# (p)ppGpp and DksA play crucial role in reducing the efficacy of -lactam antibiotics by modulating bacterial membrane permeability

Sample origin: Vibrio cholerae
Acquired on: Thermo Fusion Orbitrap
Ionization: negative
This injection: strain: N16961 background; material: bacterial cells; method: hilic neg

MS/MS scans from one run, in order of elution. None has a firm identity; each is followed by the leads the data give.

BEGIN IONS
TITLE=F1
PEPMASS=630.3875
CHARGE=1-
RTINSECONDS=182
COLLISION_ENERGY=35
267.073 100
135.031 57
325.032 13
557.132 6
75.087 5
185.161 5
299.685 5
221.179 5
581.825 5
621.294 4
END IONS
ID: Not annotated.

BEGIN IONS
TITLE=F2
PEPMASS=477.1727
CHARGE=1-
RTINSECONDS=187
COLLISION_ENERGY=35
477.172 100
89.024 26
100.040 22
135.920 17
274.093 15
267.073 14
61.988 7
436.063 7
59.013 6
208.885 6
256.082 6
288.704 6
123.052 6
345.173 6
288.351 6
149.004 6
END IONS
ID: Ion formula C19H29N2O12-; adduct and structure open. This scan alone may not settle the call.
Annotated peaks: 59.013 = C2H3O2- | 89.024 = C3H5O3- | 100.040 = C4H6NO2- | 256.082 = C11H14NO6- | 274.093 = C11H16NO7- | 477.172 = C19H29N2O12- (precursor)

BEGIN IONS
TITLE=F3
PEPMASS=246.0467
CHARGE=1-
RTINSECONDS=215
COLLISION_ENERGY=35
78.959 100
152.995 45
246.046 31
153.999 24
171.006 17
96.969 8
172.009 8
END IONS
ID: [M-H]- of C6H15O8P; best candidate, uncertain: glycero-3-phospho-(1'-glycerol), O=P(O)(OCC(O)CO)OCC(O)CO. What was isolated is the M+1 isotope of that ion.
